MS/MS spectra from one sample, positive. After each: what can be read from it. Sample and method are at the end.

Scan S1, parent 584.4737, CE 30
strong (>30%): 88.112 89.060 [C4H9O2+] 133.086 [C6H13O3+] 250.251 268.267 273.165 452.320 566.549
Result: Ion formula probably C30H66NO9+. The spectrum may be mixed. Retention time: 14.8 min.

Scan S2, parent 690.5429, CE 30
strong (>30%): 85.101 [C6H13+] 549.523 [C36H69O3+]
medium (5-30%): 83.085 [C6H11+] 86.209 149.258
Result: The ion is C38H77NO7P+. Likely class: Glycerophospholipids. Retention time: 14.8 min.

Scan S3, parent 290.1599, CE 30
strong (>30%): 51.181 169.086 [C9H13O3+] 274.953
Result: Ion C13H24NO6+, likely [M+NH4]+ of C13H20O6; structure open. A better scan would help confirm this. The spectrum may be mixed. Retention time: 14.9 min.

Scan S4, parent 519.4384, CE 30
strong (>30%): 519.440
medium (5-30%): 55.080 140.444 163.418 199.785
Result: The ion is C31H60NaO4+. Another ion of the same compound would help confirm this. Retention time: 14.9 min.

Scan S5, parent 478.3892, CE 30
strong (>30%): 88.112 [C5H14N+]
medium (5-30%): 55.495 61.803 64.269 68.565 173.290
Result: The ion is C29H52NO4+. A better scan would help confirm this. Retention time: 14.9 min.

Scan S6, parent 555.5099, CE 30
strong (>30%): 59.060 [C2H7N2+] 133.085
medium (5-30%): 118.903 129.997 329.808
Result: Ion formula probably C33H67N2O4+. Another ion of the same compound would help confirm this. Retention time: 14.9 min.

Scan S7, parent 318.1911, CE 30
strong (>30%): 52.825 97.065 [C6H9O+] 99.044 [C5H7O2+] 115.076 [C6H11O2+] 171.475
Result: The ion is C15H28NO6+. Retention time: 14.9 min.

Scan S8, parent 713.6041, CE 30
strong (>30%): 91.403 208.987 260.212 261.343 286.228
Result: Ion formula probably C41H81N2O7+. Another ion of the same compound would help confirm this. Some main peaks are unassigned, so the spectrum may be mixed. Retention time: 14.9 min.

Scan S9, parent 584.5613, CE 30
strong (>30%): 62.011 87.917 88.112 [C5H14N+] 89.060 133.086 177.113 344.651 365.943 391.186 449.775
Result: Ion formula probably C36H74NO4+. Retention time: 14.9 min.

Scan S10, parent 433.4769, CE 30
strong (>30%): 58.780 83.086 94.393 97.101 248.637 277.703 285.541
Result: Ion formula probably C31H61+. Some main peaks are unassigned, so the spectrum may be mixed. The spectrum may be mixed. Retention time: 14.9 min.

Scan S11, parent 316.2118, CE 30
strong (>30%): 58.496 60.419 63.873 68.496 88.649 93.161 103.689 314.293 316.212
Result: Ion formula probably C16H30NO5+. A better scan would help confirm this. Some main peaks are unassigned, so the spectrum may be mixed. Retention time: 14.9 min.

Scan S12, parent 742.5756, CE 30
strong (>30%): 88.112 [C5H14N+]
Result: Ion formula probably C42H81NO7P+. The spectrum may be mixed. Retention time: 14.9 min.

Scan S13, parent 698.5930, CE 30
strong (>30%): 113.059 [C6H9O2+] 173.081 [C8H13O4+]
medium (5-30%): 111.117 [C8H15+] 266.710
Result: Ion formula probably C41H80NO7+. A better scan would help confirm this. Retention time: 14.9 min.

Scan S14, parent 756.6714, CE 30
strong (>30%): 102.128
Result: Ion formula probably C45H90NO7+. A better scan would help confirm this. Retention time: 14.9 min.

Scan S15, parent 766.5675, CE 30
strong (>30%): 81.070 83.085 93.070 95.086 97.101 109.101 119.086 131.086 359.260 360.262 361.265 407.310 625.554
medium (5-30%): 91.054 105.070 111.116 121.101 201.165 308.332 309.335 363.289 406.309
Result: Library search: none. Formula: undetermined. Low-mass fragments fit 131.086 C10H11+, 121.101 C9H13+, 119.086 C9H11+, 111.116 C8H15+, 109.101 C8H13+, 105.070 C8H9+, 97.101 C7H13+, 95.086 C7H11+, 93.070 C7H9+, 91.054 C7H7+, 83.085 C6H11+, 81.070 C6H9+. Retention time: 14.9 min.

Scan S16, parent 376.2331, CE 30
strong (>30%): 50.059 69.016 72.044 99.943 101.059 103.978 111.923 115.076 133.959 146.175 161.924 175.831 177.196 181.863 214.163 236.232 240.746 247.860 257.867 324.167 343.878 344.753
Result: Ion formula probably C18H34NO7+. Another ion of the same compound would help confirm this. Some main peaks are unassigned, so the spectrum may be mixed. Retention time: 14.9 min.

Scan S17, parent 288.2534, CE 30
strong (>30%): 88.076 [C4H10NO+] 106.086 [C4H12NO2+]
medium (5-30%): 68.356 84.354 122.508 162.967
Result: The ion is C16H34NO3+. Retention time: 14.9 min.
Candidates, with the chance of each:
- Lauryl diethanolamide, CCCCCCCCCCCC(=O)N(CCO)CCO as [M+H]+, p=32%
- methyl 15-oxopentadecanoate, COC(=O)CCCCCCCCCCCCCC=O as [M+NH4]+, p=3%
- other, p=65%

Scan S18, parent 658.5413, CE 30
strong (>30%): 71.085 [C5H11+] 83.085 [C6H11+] 85.101 [C6H13+] 89.060 97.101 [C7H13+] 111.116 [C8H15+] 113.059 [C6H9O2+] 125.133 [C9H17+] 133.086
medium (5-30%): 76.024 85.065 [C5H9O+] 102.857 111.108 131.070 [C6H11O3+] 139.149 173.082 [C8H13O4+] 177.113 249.768 339.289 [C21H39O3+]
Result: Ion formula probably C41H72NO5+. A better scan would help confirm this. The spectrum may be mixed. Retention time: 14.9 min.

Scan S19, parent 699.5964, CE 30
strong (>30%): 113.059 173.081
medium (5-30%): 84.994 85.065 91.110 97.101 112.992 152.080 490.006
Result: Ion formula probably C41H80NO7+. What was isolated is the M+1 isotope of that ion. Retention time: 14.9 min.

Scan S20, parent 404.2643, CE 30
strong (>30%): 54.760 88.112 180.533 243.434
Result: Ion formula probably C20H38NO7+. A better scan would help confirm this. Some main peaks are unassigned, so the spectrum may be mixed. Retention time: 14.9 min.

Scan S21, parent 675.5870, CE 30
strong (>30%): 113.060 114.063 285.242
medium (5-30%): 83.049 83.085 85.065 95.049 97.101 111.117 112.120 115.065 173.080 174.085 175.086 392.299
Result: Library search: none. Formula: undetermined. Low-mass fragments fit 113.060 C6H9O2+, 111.117 C8H15+, 97.101 C7H13+, 95.049 C6H7O+, 85.065 C5H9O+, 83.085 C6H11+, 83.049 C5H7O+. Retention time: 14.9 min.

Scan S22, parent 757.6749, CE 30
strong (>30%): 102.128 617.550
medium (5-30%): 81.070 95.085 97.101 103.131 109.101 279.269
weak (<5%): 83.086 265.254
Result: Ion formula probably C45H90NO7+. What was isolated is the M+1 isotope of that ion. Retention time: 14.9 min.

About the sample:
Sample origin: Caenorhabditis elegans
Instrument: Thermo Orbitrap ID-X Tribrid
Time: day 1 adult
Method: positive mode lipidomics, C18
Medium: NGM plates with OP50, 51 mM NaCl
Genotype: wild type
Material: whole worms (day 1 adults)
Sample: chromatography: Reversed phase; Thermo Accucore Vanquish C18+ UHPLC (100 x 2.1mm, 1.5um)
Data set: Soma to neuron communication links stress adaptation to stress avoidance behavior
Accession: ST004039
